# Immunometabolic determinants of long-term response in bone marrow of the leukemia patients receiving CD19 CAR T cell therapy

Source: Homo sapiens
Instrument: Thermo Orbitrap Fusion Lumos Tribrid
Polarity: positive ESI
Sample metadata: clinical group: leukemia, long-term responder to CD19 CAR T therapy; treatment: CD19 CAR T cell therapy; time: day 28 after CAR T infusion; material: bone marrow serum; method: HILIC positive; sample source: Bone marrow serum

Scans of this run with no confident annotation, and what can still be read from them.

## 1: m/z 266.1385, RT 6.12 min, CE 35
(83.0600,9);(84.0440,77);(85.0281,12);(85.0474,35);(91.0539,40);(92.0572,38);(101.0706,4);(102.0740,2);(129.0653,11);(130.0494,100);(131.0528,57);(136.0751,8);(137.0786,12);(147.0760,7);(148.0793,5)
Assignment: Fragments with one fitting formula: 136.0751 C8H10NO+, 130.0494 C5H8NO3+, 129.0653 C5H9N2O2+, 91.0539 C7H7+, 85.0281 C4H5O2+, 84.0440 C4H6NO+, 83.0600 C4H7N2+. Often a marker: 91.0539 (benzyl or tropylium), 84.0440 (glutamate or glutamine fragment); isomers are possible. The spectrum may be mixed.

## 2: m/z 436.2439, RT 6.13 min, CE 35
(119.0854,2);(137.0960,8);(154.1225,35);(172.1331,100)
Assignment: Candidate ion formulas, none certain: C22H34N3O6+ 0.82. The first would be C22H33N3O6 as [M+H]+. Assuming C22H34N3O6+: fragment formulas: 172.1331 C9H18NO2+, 154.1225 C9H16NO+, 137.0960 C9H13O+.

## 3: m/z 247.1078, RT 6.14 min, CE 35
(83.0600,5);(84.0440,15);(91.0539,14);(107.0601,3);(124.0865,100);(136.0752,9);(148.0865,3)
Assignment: The ion is C13H15N2O3+. This ion alone may not settle the call. Some main peaks are unassigned, so the spectrum may be mixed. The spectrum may be mixed.

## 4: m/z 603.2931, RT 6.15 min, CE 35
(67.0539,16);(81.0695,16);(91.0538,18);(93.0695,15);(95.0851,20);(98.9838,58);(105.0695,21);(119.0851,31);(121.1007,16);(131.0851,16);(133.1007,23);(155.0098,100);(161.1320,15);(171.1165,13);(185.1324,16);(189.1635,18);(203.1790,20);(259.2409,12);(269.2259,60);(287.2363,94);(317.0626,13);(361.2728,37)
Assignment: Ion formula probably C29H48O11P+. Estimated probability 0.69.
Annotated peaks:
67.0539 C5H7+
81.0695 C6H9+
91.0538 C7H7+
93.0695 C7H9+
95.0851 C7H11+
98.9838 H4O4P+
105.0695 C8H9+
119.0851 C9H11+
121.1007 C9H13+
131.0851 C10H11+
133.1007 C10H13+
155.0098 C3H8O5P+
161.1320 C12H17+
171.1165 C13H15+
185.1324 C14H17+
189.1635 C14H21+
203.1790 C15H23+
259.2409 C19H31+
269.2259 C20H29+
287.2363 C20H31O+
317.0626 C9H18O10P+
361.2728 C23H37O3+

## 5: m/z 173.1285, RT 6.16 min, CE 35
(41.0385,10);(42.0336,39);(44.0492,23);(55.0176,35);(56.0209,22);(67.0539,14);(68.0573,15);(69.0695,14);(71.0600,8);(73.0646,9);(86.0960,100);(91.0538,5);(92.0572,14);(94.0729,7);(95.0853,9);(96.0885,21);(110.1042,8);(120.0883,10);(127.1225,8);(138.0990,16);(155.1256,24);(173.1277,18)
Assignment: Ion C8H17N2O2+, likely [M+H]+ of C8H16N2O2; structure open. Estimated probability 0.78. The spectrum may be mixed.
Annotated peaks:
41.0385 C3H5+
42.0336 C2H4N+
44.0492 C2H6N+
55.0176 C3H3O+
67.0539 C5H7+
69.0695 C5H9+
71.0600 C3H7N2+
73.0646 C4H9O+
86.0960 C5H12N+ (C3H5NO2 lost)
91.0538 C7H7+ (CH10N2O2 lost)
95.0853 C7H11+ (CH6N2O2 lost)
127.1225 C7H15N2+ (CH2O2 lost)
173.1277 precursor
Structure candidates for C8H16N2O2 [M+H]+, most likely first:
CC(N)=NC(CC(C)C)C(=O)O (in silico), p=0.11
something else, p=0.89

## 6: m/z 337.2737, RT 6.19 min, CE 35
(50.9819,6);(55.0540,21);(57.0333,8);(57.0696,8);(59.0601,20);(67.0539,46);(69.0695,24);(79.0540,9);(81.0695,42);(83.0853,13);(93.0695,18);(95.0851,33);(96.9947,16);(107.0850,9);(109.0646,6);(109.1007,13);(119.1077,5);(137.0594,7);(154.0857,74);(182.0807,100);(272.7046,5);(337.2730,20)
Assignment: The ion is C21H37O3+. Estimated probability 0.95.
Annotated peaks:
55.0540 C4H7+
57.0333 C3H5O+
57.0696 C4H9+
67.0539 C5H7+
69.0695 C5H9+
79.0540 C6H7+
81.0695 C6H9+
83.0853 C6H11+
93.0695 C7H9+
95.0851 C7H11+
107.0850 C8H11+
109.0646 C7H9O+
109.1007 C8H13+
137.0594 C8H9O2+
337.2730 precursor

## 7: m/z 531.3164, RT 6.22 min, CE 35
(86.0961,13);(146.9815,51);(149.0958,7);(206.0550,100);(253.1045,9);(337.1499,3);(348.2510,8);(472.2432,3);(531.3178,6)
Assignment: [M+Na]+ of C24H49N2O7P; a weak lead is CCCCCCCCCCCCCCCC(=O)NC(COP(=O)([O-])OCC[N+](C)(C)C)C(=O)O or something close to it. Estimated probability 0.64.
Annotated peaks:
86.0961 C5H12N+
146.9815 C2H5NaO4P+
149.0958 C10H13O+
206.0550 C5H14NNaO4P+
531.3178 precursor
Structure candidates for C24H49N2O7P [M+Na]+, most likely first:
CCCCCCCCCCCCCCCC(=O)NC(COP(=O)([O-])OCC[N+](C)(C)C)C(=O)O, p=0.64
something else, p=0.36

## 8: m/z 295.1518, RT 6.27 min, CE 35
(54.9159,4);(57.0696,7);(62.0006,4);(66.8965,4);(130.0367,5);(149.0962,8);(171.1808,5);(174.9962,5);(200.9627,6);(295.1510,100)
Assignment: The ion is C14H24NaO5+. This ion alone may not settle the call.

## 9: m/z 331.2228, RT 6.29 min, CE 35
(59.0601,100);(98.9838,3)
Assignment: Fragments with one fitting formula: 59.0601 C2H7N2+. Candidate ion formulas, none certain: C16H31N2O5+ 0.59.

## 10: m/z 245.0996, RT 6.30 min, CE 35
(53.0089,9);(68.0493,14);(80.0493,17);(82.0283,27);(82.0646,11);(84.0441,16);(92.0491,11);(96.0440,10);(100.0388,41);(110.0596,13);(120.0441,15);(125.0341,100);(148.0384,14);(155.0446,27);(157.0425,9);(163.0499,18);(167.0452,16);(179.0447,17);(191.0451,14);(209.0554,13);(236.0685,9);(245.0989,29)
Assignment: Fragments with one fitting formula: 148.0384 C8H6NO2+, 125.0341 C5H5N2O2+, 110.0596 C6H8NO+, 100.0388 C4H6NO2+, 96.0440 C5H6NO+, 92.0491 C6H6N+, 84.0441 C4H6NO+, 82.0646 C5H8N+, 82.0283 C4H4NO+, 80.0493 C5H6N+, 68.0493 C4H6N+. Often a marker: 84.0441 (glutamate or glutamine fragment); isomers are possible.

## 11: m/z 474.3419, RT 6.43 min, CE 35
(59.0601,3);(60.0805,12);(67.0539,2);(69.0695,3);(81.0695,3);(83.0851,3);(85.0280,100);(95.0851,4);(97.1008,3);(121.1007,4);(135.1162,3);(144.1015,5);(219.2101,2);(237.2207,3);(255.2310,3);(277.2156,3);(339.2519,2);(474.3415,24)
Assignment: Likely the lipid CAR 18:1;O3 (C25H47NO7, [M+H]+). Estimated probability 0.78.
Annotated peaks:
60.0805 C3H10N+
85.0280 C4H5O2+
121.1007 C9H13+
144.1015 C7H14NO2+
474.3415 precursor

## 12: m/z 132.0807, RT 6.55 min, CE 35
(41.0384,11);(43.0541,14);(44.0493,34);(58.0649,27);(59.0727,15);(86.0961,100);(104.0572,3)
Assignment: Ion formula probably C9H10N+. The spectrum may be mixed.

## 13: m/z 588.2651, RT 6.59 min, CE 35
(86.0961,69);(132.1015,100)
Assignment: Ion formula probably C27H42NO13+. Estimated probability 0.73.
Annotated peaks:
86.0961 C5H12N+
132.1015 C6H14NO2+

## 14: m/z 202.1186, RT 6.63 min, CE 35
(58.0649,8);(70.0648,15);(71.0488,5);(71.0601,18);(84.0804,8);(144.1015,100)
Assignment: [M+H]+ of C8H15N3O3; best candidate, uncertain: 2-Oxo-5-(3,3-dimethylguanidine-1-yl)pentanoic acid, CN(C)C(N)=NCCCC(=O)C(=O)O. Estimated probability 0.64. The spectrum may be mixed.
Annotated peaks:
58.0649 C3H8N+
70.0648 C4H8N+
71.0488 C4H7O+
71.0601 C3H7N2+
84.0804 C5H10N+
144.1015 C7H14NO2+ (CH2N2O lost)
Structure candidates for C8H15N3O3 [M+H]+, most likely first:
2-Oxo-5-(3,3-dimethylguanidine-1-yl)pentanoic acid, CN(C)C(N)=NCCCC(=O)C(=O)O, p=0.64
5-(3,3'-dimethylguanidino)-2-oxopentanoate, CN=C(NC)NCCCC(=O)C(=O)O, p=0.05
something else, p=0.31

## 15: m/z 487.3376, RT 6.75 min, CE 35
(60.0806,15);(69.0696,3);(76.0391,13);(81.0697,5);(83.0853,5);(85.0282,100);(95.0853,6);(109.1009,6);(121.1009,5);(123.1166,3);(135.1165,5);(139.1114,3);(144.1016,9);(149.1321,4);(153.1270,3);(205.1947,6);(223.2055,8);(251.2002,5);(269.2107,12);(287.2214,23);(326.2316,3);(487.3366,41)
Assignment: Ion formula probably C25H47N2O7+. Estimated probability 0.75.
Annotated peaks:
60.0806 C3H10N+
76.0391 C2H6NO2+
81.0697 C6H9+
83.0853 C6H11+
85.0282 C4H5O2+
95.0853 C7H11+
109.1009 C8H13+
121.1009 C9H13+
135.1165 C10H15+
144.1016 C7H14NO2+
205.1947 C15H25+
223.2055 C15H27O+
251.2002 C16H27O2+
269.2107 C16H29O3+
287.2214 C16H31O4+
487.3366 precursor

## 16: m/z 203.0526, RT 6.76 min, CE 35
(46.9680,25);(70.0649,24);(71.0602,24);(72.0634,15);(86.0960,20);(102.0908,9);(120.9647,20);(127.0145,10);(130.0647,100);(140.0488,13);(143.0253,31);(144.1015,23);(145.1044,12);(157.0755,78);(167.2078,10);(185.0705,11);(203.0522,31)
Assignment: Fragments with one fitting formula: 130.0647 C9H8N+, 71.0602 C3H7N2+. Often a marker: 130.0647 (indole methylene); isomers are possible.

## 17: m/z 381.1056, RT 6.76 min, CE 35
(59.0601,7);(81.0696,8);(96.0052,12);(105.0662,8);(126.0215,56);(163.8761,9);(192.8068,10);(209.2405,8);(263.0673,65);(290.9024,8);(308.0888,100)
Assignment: Fragments with one fitting formula: 81.0696 C6H9+, 59.0601 C2H7N2+.

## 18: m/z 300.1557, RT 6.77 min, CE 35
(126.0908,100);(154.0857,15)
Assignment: Ion formula probably C13H22N3O5+. Estimated probability 0.61.
Annotated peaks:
126.0908 C7H12NO+
154.0857 C8H12NO2+
Structure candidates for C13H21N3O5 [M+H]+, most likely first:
CCC(C(=O)NC(CCC(N)=O)C(=O)O)N1CCCC1=O (in silico), p=0.13
something else, p=0.87

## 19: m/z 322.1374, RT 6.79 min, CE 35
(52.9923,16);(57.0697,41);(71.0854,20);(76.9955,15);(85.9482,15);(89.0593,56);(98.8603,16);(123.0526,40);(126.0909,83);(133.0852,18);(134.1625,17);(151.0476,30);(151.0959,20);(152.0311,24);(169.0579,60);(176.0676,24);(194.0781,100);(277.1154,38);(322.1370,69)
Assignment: Ion formula probably C13H21N3NaO5+. Estimated probability 0.70.
Annotated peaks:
57.0697 C4H9+
71.0854 C5H11+
89.0593 C4H9O2+
123.0526 C4H8N2NaO+
126.0909 C7H12NO+
133.0852 C6H13O3+
151.0476 C5H8N2NaO2+
151.0959 C6H15O4+
152.0311 C5H7NNaO3+
169.0579 C5H10N2NaO3+
176.0676 C8H11NNaO2+
194.0781 C8H13NNaO3+
277.1154 C12H18N2NaO4+ (CH3NO lost)
322.1370 precursor

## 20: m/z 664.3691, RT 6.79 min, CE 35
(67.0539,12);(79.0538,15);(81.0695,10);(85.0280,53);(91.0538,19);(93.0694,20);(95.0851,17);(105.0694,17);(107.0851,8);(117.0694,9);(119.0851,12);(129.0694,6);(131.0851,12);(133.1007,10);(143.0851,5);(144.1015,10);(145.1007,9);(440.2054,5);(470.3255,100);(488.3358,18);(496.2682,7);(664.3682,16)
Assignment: Ion formula probably C35H54NO11+. Estimated probability 0.59.
Annotated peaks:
67.0539 C5H7+
79.0538 C6H7+
81.0695 C6H9+
85.0280 C4H5O2+
91.0538 C7H7+
93.0694 C7H9+
95.0851 C7H11+
105.0694 C8H9+
107.0851 C8H11+
117.0694 C9H9+
119.0851 C9H11+
129.0694 C10H9+
131.0851 C10H11+
133.1007 C10H13+
143.0851 C11H11+
144.1015 C7H14NO2+
145.1007 C11H13+
470.3255 C29H44NO4+
488.3358 C29H46NO5+
664.3682 precursor

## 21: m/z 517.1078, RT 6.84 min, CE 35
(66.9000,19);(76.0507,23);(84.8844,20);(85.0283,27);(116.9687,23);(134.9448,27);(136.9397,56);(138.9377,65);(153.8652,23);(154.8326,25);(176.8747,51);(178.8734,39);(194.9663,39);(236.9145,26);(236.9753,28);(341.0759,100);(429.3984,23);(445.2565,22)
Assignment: Ion formula probably C21H27KNaO11+. This ion alone may not settle the call. Some main peaks are unassigned, so the spectrum may be mixed.

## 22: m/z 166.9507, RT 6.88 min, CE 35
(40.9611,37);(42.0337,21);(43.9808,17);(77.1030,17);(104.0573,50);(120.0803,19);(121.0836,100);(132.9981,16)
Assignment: No confident match or formula.
